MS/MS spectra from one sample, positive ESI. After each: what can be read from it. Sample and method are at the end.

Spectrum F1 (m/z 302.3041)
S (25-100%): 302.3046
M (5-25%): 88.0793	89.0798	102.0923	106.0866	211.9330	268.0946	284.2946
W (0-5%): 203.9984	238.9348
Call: The ion is C18H40NO2+. A better scan would help confirm this. It comes off at 302 s.

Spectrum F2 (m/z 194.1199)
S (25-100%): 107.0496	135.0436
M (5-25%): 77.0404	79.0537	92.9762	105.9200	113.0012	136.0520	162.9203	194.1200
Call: Low-mass fragments fit 107.0496 C7H7O+. It comes off at 296 s.

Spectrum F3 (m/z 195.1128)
S (25-100%): 107.0481	135.0442 [C8H7O2+ loss of C2H8N2]
M (5-25%): 77.0396 [C6H5+]	91.0549 [C7H7+]	110.1057	110.9726	136.0486	140.9816	168.9510	179.0846
Call: The ion is C10H15N2O2+. A better scan would help confirm this. (p = 0.97). It comes off at 271 s.
Ranked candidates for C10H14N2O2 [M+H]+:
  4-[(2-aminoethylamino)methyl]benzoic acid, NCCNCc1ccc(C(=O)O)cc1 (9%)
  2-aminoethyl 4-(aminomethyl)benzoate, NCCOC(=O)c1ccc(CN)cc1 (4%)
  none of these (87%)

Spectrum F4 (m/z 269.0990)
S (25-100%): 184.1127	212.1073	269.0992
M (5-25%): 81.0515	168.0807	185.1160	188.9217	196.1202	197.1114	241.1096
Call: No annotation. It comes off at 293 s.

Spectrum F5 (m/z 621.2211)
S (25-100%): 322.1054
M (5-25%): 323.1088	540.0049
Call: Ion formula probably C34H34N2NaO8+. (p = 0.81). It comes off at 287 s.

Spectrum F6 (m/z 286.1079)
S (25-100%): 268.0971 [C16H14NO3+ loss of H2O]
M (5-25%): 116.0688	184.1145	185.1151	198.2211	212.1102	269.1000
W (0-5%): 125.9648	186.8899
Call: Ion formula probably C16H16NO4+. This ion alone may not settle the call. (p = 0.51). It comes off at 282 s.

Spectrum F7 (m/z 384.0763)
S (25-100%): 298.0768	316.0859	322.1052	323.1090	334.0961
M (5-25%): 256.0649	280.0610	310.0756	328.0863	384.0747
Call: Neutral losses: C2H2O3 to 310.0756, C3H2O3 to 298.0768. It comes off at 291 s.

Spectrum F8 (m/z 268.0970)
S (25-100%): 184.1128 [C13H14N+ loss of C3O3]	212.1072 [C14H14NO+ loss of C2O2]	268.0970 [C16H14NO3+ precursor]
W (0-5%): 174.0677	185.1228	196.1125 [C14H14N+ loss of C2O3]	213.1127	214.1108	240.1110
Call: The ion is C16H14NO3+. Class: Coumarins and derivatives. A better scan would help confirm this. (p = 0.91). It comes off at 287 s.
Ranked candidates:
  Coumarin 343, O=C(O)c1cc2cc3c4c(c2oc1=O)CCCN4CCC3 as [M+H-H2O]+ (30%)
  Cc1cc2oc(=O)ccc2c2c3c([nH]c12)C(=O)CCC3 as [M+H]+ (4%)
  8,9,10,11-tetrahydro-7H-pyrano[3,2-a]acridine-3,12-dione, O=c1ccc2c(ccc3[nH]c4c(c(=O)c32)CCCC4)o1 as [M+H]+ (3%)
  none of these (63%)

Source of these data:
MS platform: maXis
Study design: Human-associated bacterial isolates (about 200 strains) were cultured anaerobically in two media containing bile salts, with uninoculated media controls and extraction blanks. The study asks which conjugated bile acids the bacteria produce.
This injection: method: polar C18 reverse phase, positive ESI, maXis Q-ToF; run type: pooled QC
Data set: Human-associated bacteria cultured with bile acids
